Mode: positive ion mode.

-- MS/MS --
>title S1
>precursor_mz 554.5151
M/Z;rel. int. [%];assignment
76.039;6;C2H6NO2+
81.070;17;C6H9+
82.065;6;C5H8N+
111.118;13;C8H15+
121.100;10;
247.246;11;
252.269;19;C17H34N+
253.270;15;
254.295;4;
256.265;5;C16H34NO+
264.269;100;C18H34N+
265.272;22;
268.265;31;C17H34NO+
270.276;6;
280.264;5;C18H34NO+
282.281;20;C18H36NO+
283.279;8;
312.251;11;
314.274;5;
318.304;8;
506.496;19;C33H64NO2+ (loss of CH4O2)
507.498;5;
518.495;34;C34H64NO2+ (loss of 2 H2O)
519.485;5;
536.500;39;
537.509;11;
538.520;24;
539.519;9;
Interpretation: C34H68NO4+; most likely C34H67NO4 as [M+H]+. No structure assigned. Likely class: Sphingolipids. Estimated probability 0.83. tR 8.4 min.

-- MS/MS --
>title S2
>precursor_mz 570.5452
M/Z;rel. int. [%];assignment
81.070;5;C6H9+
95.086;7;C7H11+
254.285;6;C17H36N+
266.285;15;C18H36N+
268.264;5;C17H34NO+
284.295;35;C18H38NO+
285.298;10;
286.273;6;
302.305;10;C18H40NO2+
534.523;17;C35H68NO2+ (loss of 2 H2O)
535.526;7;
552.533;100;C35H70NO3+ (loss of H2O)
553.539;38;
554.538;5;
570.545;77;C35H72NO4+ (precursor)
Interpretation: A weak lead: Cer 35:0;O3, C35H71NO4, [M+H]+. Estimated probability 0.52. tR 8.4 min.

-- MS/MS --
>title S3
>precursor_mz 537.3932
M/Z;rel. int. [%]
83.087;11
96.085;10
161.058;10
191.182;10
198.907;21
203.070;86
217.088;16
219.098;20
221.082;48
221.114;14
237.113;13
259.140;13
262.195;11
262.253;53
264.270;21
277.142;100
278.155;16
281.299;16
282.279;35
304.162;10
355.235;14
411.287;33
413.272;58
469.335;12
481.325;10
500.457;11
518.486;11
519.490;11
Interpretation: Composition C35H53O4+; not identified further. A better scan would help confirm this. tR 8.3 min.

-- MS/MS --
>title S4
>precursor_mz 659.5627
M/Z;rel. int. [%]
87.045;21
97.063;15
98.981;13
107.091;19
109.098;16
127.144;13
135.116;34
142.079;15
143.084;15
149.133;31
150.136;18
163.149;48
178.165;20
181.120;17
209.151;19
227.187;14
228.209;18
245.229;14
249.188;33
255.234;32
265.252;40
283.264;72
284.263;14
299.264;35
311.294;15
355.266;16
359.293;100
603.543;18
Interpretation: Tentative composition C42H75O5+. tR 8.8 min.

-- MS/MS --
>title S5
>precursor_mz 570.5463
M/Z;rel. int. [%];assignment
81.069;7;C6H9+
83.085;6;C6H11+
95.087;5;C7H11+
254.285;10;C17H36N+
266.285;18;C18H36N+
267.292;4;
284.295;36;C18H38NO+
285.301;9;
302.302;7;
534.525;12;C35H68NO2+ (loss of 2 H2O)
535.531;6;
550.496;4;
552.538;100;C35H70NO3+ (loss of H2O)
553.537;32;
570.548;62;C35H72NO4+ (precursor)
Interpretation: A weak lead: Cer 35:0;O3, C35H71NO4, [M+H]+. Estimated probability 0.52. tR 8.4 min.

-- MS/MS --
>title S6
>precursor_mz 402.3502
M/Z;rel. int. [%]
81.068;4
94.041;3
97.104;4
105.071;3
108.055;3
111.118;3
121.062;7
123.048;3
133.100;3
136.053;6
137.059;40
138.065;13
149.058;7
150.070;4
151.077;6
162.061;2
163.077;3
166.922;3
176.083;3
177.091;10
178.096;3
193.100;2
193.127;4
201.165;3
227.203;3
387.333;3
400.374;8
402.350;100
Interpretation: By mass alone: 111.118 C8H15+, 108.055 C5H6N3+, 105.071 C8H9+. tR 8.5 min.

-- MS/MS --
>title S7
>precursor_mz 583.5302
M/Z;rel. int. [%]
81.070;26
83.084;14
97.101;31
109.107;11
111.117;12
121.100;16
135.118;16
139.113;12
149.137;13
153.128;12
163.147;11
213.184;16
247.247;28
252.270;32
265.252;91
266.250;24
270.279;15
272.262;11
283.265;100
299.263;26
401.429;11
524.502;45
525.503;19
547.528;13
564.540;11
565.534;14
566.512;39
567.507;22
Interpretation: C36H71O5+; most likely C36H70O5 as [M+H]+. No structure assigned. Much of the strong signal is not assigned to this ion. tR 8.5 min.

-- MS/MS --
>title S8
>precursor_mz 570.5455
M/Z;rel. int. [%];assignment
81.070;8;C6H9+
95.085;7;C7H11+
123.116;4;C9H15+
254.287;17;
266.285;27;C18H36N+
267.289;6;
268.268;5;
284.293;33;
285.300;8;
286.272;8;
302.307;10;C18H40NO2+
303.309;5;
308.299;4;
534.526;24;C35H68NO2+ (loss of 2 H2O)
535.530;4;
552.536;100;C35H70NO3+ (loss of H2O)
553.540;38;
554.540;4;
568.529;5;
570.546;72;C35H72NO4+ (precursor)
Interpretation: A weak lead: Cer 35:0;O3, C35H71NO4, [M+H]+. A better scan would help confirm this. Estimated probability 0.69. tR 8.4 min.

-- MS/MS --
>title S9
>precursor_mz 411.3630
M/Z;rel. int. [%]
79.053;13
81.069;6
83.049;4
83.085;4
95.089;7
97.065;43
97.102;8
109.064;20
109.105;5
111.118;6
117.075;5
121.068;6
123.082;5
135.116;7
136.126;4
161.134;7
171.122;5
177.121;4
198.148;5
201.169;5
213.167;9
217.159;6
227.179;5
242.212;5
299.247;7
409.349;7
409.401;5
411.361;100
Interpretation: Tentative composition C29H47O+. tR 8.7 min.

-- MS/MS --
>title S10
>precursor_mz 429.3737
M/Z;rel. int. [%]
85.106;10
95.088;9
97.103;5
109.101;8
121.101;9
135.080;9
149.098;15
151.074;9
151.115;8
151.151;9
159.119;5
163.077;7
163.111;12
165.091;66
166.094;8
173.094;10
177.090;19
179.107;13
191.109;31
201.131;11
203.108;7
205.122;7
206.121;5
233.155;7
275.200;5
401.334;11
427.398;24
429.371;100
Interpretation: Composition C29H49O2+; not identified further. tR 8.8 min.

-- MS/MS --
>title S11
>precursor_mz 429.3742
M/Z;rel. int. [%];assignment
95.085;13;C7H11+
97.101;6;C7H13+
125.135;4;
135.082;4;C9H11O+
137.101;4;
149.092;5;
151.078;5;
158.108;5;
163.114;37;
165.092;75;C10H13O2+
177.092;15;C11H13O2+
179.071;12;
197.094;4;
205.122;16;C13H17O2+
205.196;4;C15H25+
215.143;8;C15H19O+
219.137;7;
230.174;5;
231.229;4;
233.155;9;C15H21O2+
237.155;4;
303.230;11;
317.334;5;
386.347;5;
411.357;6;
427.357;5;
427.400;16;
429.375;100;C29H49O2+ (precursor)
Interpretation: Tentative composition C29H49O2+. Estimated probability 0.83. tR 8.8 min.

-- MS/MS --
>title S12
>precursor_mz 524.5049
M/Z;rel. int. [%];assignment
93.065;4;
123.111;4;
238.253;4;C16H32N+
252.270;5;C17H34N+
264.268;100;C18H34N+
265.271;24;
282.277;18;
488.486;5;C33H62NO+ (loss of 2 H2O)
489.492;6;
506.490;39;
507.497;7;
521.464;4;
Interpretation: C33H66NO3+; most likely C33H65NO3 as [M+H]+. No structure assigned. Likely class: Sphingolipids. A better scan would help confirm this. Estimated probability 0.82. tR 8.4 min.

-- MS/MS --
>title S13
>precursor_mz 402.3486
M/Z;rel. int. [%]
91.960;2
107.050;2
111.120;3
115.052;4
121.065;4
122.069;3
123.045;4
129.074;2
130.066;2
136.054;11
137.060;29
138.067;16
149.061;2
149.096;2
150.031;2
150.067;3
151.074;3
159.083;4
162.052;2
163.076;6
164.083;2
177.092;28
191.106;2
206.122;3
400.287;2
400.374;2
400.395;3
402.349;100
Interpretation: By mass alone: 130.066 C9H8N+, 123.045 C7H7O2+, 107.050 C7H7O+. tR 8.5 min.

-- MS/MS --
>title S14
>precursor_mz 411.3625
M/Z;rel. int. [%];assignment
83.087;9;C6H11+
95.087;5;C7H11+
97.066;36;
97.101;8;C7H13+
98.068;8;
107.081;9;
109.065;47;C7H9O+
109.101;10;C8H13+
110.064;5;
121.098;6;
123.117;5;C9H15+
131.084;5;
139.148;5;C10H19+
147.113;7;
209.133;6;C16H17+
217.155;4;
229.157;7;
257.199;5;
271.206;8;C19H27O+
287.263;4;
292.072;5;
295.235;6;
299.238;9;C21H31O+
314.256;5;
327.305;5;C24H39+ (loss of C5H8O)
353.322;5;C26H41+ (loss of C3H6O)
409.340;5;
411.366;100;C29H47O+ (precursor)
Interpretation: Tentative composition C29H47O+. Likely class: Steroids and steroid derivatives. Estimated probability 0.83. tR 8.7 min.
Structure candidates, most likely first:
0.10 Stigmasta-4,22-dien-3-one, CCC(C=CC(C)C1CCC2C3CCC4=CC(=O)CCC4(C)C3CCC12C)C(C)C as [M+H]+
0.07 C=C(CCC(C)C1CCC2C3CCC4=CC(=O)CCC4(C)C3CCC12C)C(C)(C)C as [M+H]+
0.06 CC(C)=C(C)CCC(C)C1CCC2C3C(C)CC4=CC(=O)CCC4(C)C3CCC12C as [M+H]+
0.04 C=C(CCC(C)C1CCC2C3CCC4=CC(=O)CCC4(C)C3CCC12C)C(C)CC as [M+H]+
0.04 Halosterol A, CCC(CC(O)C(C)C1CCC2C3CCC4=CC(=O)CCC4(C)C3CCC12C)C(C)C as [M+H-H2O]+
0.69 not listed

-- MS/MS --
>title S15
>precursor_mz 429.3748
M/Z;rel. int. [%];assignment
97.101;5;C7H13+
135.077;7;
137.097;8;C9H13O+
145.099;4;
149.094;12;
151.076;4;C9H11O2+
151.089;4;
163.111;16;
165.048;5;
165.091;98;C10H13O2+
166.094;12;
167.072;9;
168.097;4;
175.110;8;
177.091;17;C11H13O2+
189.130;9;
191.108;15;C12H15O2+
203.106;5;C13H15O2+
205.123;6;C13H17O2+
219.139;8;C14H19O2+
229.193;4;
233.151;5;
289.216;5;C19H29O2+
303.234;7;C20H31O2+
373.312;10;C25H41O2+ (loss of C4H8)
387.315;5;
427.398;15;
429.373;100;C29H49O2+ (precursor)
Interpretation: Tentative composition C29H49O2+. Estimated probability 0.57. tR 8.8 min.

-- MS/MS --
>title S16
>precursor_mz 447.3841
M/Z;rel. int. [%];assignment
91.052;5;
98.987;10;
99.111;6;
107.086;13;C8H11+
111.118;5;C8H15+
121.106;5;
135.080;41;C9H11O+
137.098;5;
138.066;5;
147.117;6;C11H15+
151.077;9;
154.094;8;
163.077;41;C10H11O2+
164.080;6;
165.091;100;C10H13O2+
166.094;6;
177.091;8;C11H13O2+
181.088;10;C10H13O3+
188.079;5;
191.107;6;C12H15O2+
205.124;11;C13H17O2+
233.153;6;C15H21O2+
401.380;17;C28H49O+ (loss of CH2O2)
429.371;58;
430.371;19;
445.236;8;
445.353;5;
447.382;63;C29H51O3+ (precursor)
Interpretation: C29H51O3+; most likely C29H50O3 as [M+H]+. No structure assigned. Likely class: Prenol lipids. Estimated probability 0.83. tR 8.6 min.
Structure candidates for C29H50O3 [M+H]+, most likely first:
0.50 Tocopherylquinone, CC1=C(C)C(=O)C(CCC(C)(O)CCCC(C)CCCC(C)CCCC(C)C)=C(C)C1=O
0.06 CC1=C(C)C(=O)C2(CCC(C)CCCC(C)CCCC(C)CCCC(C)C)OC2(C)C1=O
0.06 CC1=C(C)C2=C(CCC(C)(CCCC(C)CCCC(C)CCCC(C)C)O2)C(C)(O)C1=O
0.05 Cc1c(O)c(C)c2c(c1CO)OC(C)(CCCC(C)CCCC(C)CCCC(C)C)CC2
0.04 CC1=C(C)C(C)(O)C(=O)C2=C1OC(C)(CCCC(C)CCCC(C)CCCC(C)C)CC2
0.29 not listed

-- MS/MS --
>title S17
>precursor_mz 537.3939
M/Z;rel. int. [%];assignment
98.985;6;
123.118;5;C9H15+
161.062;6;
163.039;5;C9H7O3+
175.077;7;
203.070;63;C12H11O3+
204.073;11;
209.079;6;
219.104;17;C13H15O3+
221.081;29;C12H13O4+
223.095;8;
259.134;7;C16H19O3+
262.250;27;
263.255;5;
275.131;9;
277.142;100;
278.147;16;
282.280;7;
345.206;9;C21H29O4+
355.227;13;C23H31O3+
411.290;27;C27H39O3+
412.293;7;
413.269;49;C26H37O4+
414.267;8;
469.332;11;C30H45O4+ (loss of C5H8)
481.333;7;C31H45O4+ (loss of C4H8)
518.493;13;
519.497;6;
Interpretation: Composition C35H53O4+; not identified further. Likely class: Prenol lipids. Estimated probability 0.97. tR 8.3 min.

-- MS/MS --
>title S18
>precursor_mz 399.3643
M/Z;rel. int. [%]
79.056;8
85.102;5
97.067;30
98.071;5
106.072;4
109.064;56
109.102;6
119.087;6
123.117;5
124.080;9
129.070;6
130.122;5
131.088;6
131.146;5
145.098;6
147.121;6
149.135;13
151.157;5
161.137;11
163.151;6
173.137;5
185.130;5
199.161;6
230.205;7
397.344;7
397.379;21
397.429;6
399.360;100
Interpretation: By mass alone: 129.070 C10H9+, 123.117 C9H15+, 109.102 C8H13+, 85.102 C6H13+. tR 8.9 min.

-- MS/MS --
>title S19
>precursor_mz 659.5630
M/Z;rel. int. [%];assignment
81.070;15;C6H9+
83.085;7;C6H11+
95.086;22;C7H11+
109.102;10;C8H13+
115.076;7;C6H11O2+
121.104;18;
123.117;7;C9H15+
135.116;31;C10H15+
147.118;7;C11H15+
149.134;10;C11H17+
153.126;7;
163.149;16;C12H19+
177.127;8;C12H17O+
181.125;7;
181.162;7;
187.150;9;C14H19+
205.159;9;C14H21O+
209.155;8;C13H21O2+
227.202;9;C14H27O2+
237.182;7;
265.253;27;C18H33O+
283.265;95;C18H35O2+
284.269;14;
299.257;7;
323.275;7;C24H35+
342.292;9;
359.294;100;C24H39O2+
360.299;26;
Interpretation: C42H75O5+; most likely C42H74O5 as [M+H]+. No structure assigned. Likely class: Steroids and steroid derivatives. Estimated probability 0.85. tR 8.8 min.

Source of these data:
Source: Homo sapiens
Acquired on: maXis
Sample: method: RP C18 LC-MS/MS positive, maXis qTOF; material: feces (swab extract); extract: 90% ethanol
Project: AMG 500 antibiotics 09222016
Repository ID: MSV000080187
